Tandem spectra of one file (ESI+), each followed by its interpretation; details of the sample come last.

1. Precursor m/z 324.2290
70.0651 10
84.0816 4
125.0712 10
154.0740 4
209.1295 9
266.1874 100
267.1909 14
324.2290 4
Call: Tentative composition C17H30N3O3+. tR 6.1 min.

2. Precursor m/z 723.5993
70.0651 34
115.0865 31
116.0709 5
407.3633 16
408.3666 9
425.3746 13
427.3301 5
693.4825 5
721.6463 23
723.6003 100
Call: Small ions: 116.0709 C5H10NO2+, 115.0865 C5H11N2O+, 70.0651 C4H8N+. Often a marker: 70.0651 (proline immonium); isomers are possible. tR 21.8 min.

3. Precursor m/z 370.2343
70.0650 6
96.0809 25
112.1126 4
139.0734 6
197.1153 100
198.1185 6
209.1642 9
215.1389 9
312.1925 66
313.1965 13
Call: Tentative composition C18H32N3O5+. This scan alone may not settle the call. tR 7.0 min.
Ranked candidates for C18H31N3O5 [M+H]+: CC(=O)CC(C)(C)NCC(=O)N1CCCC1C(=O)NC(C(=O)O)C(C)C (in silico), p=0.12; none of these, p=0.88

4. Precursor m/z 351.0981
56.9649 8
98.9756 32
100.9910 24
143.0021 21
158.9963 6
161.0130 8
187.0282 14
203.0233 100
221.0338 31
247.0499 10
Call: Likely calcium adduct ion: CaC12H23O9+. tR 1.9 min.

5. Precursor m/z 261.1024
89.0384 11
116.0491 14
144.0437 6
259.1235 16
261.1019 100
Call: Likely formula C17H12N2O ([M+H]+, ion C17H13N2O+). tR 10.4 min.
Ranked candidates for C17H12N2O [M+H]+: bis(1H-indol-3-yl)methanone, O=C(c1c[nH]c2ccccc12)c1c[nH]c2ccccc12, p=0.33; bis(1H-indol-2-yl)methanone, O=C(c1cc2ccccc2[nH]1)c1cc2ccccc2[nH]1, p=0.17; 1H-indol-2-yl(1H-indol-3-yl)methanone, O=C(c1cc2ccccc2[nH]1)c1c[nH]c2ccccc12, p=0.15; none of these, p=0.35

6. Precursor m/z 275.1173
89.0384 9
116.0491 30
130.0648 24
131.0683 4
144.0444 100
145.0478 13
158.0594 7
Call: Likely formula C18H14N2O ([M+H]+, ion C18H15N2O+). Class: Indoles and derivatives. tR 12.3 min.
Ranked candidates for C18H14N2O [M+H]+: 1,2-bis(1H-indol-3-yl)ethanone, O=C(Cc1c[nH]c2ccccc12)c1c[nH]c2ccccc12, p=0.22; none of these, p=0.78

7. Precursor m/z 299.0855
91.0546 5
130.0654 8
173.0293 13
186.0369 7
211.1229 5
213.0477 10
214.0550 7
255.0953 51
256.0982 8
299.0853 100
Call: Precursor loses CO2 to 255.0953. Tentative composition C16H15N2O2S+. tR 8.6 min.

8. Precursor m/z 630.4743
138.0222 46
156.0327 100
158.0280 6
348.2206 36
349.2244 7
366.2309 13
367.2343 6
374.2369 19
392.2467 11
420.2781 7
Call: Tentative composition C35H68NO6S+. tR 17.8 min.

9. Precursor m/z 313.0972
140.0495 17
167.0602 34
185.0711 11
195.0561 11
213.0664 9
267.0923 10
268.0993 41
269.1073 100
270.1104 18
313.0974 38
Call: Precursor loses CO2 to 269.1073, CH2O2 to 267.0923. Tentative composition C20H13N2O2+. tR 14.0 min.

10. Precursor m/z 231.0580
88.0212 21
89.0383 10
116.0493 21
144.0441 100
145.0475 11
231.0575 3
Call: Tentatively 3-(4,5-dihydro-1,3-thiazole-2-carbonyl)-1H-indole, O=C(C1=NCCS1)c1c[nH]c2ccccc12 (C12H10N2OS, [M+H]+). Class: Indoles and derivatives. tR 11.5 min.
Ranked candidates for C12H10N2OS [M+H]+: 3-(4,5-dihydro-1,3-thiazole-2-carbonyl)-1H-indole, O=C(C1=NCCS1)c1c[nH]c2ccccc12, p=0.56; none of these, p=0.44

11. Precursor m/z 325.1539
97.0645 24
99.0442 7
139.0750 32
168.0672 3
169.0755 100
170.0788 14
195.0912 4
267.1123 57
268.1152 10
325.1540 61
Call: Tentative composition C19H21N2O3+. tR 8.5 min.

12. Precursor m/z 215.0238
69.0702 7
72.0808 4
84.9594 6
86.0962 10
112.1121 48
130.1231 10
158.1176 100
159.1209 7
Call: No confident match or formula. tR 5.2 min.

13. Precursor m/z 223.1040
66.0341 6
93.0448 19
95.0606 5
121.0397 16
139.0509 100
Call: Small ions: 95.0606 C5H7N2+, 66.0341 C4H4N+. tR 5.3 min.

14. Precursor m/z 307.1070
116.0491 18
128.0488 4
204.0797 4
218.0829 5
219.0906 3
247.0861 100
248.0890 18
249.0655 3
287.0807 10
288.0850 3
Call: Precursor loses C2H4O2 to 247.0861. Small ions: 116.0491 C8H6N+. Formula candidates: C18H15N2O3+ (score 0.73, explains 82%). The first would be C18H14N2O3 as [M+H]+. tR 10.5 min.

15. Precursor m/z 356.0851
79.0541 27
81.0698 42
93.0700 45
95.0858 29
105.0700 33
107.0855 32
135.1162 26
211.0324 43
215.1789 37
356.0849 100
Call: Small ions: 105.0700 C8H9+, 93.0700 C7H9+, 81.0698 C6H9+. tR 14.6 min.

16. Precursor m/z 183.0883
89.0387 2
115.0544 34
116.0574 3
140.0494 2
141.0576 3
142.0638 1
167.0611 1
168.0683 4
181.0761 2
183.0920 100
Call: Small ions: 115.0544 C9H7+, 89.0387 C7H5+. tR 8.2 min.

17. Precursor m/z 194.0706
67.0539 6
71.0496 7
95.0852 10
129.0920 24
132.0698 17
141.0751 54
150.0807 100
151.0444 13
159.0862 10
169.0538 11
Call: Precursor loses CO2 to 150.0807. Small ions: 129.0920 C7H13O2+, 71.0496 C4H7O+. tR 6.7 min.

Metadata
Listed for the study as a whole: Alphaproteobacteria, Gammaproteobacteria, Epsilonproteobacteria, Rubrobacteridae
Instrument: maXis
Study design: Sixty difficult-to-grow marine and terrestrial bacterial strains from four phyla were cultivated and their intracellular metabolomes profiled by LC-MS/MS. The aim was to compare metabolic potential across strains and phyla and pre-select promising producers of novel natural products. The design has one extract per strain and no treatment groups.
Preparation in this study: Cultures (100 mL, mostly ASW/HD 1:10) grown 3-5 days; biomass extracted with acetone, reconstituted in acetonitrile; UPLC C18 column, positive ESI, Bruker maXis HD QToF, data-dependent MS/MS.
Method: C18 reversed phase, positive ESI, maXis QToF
Extract: acetone extract of biomass
Material: bacterial cells
Study: A metabolomics toolbox to assess and compare the metabolic potential of unexplored recalcitrant bacteria
MassIVE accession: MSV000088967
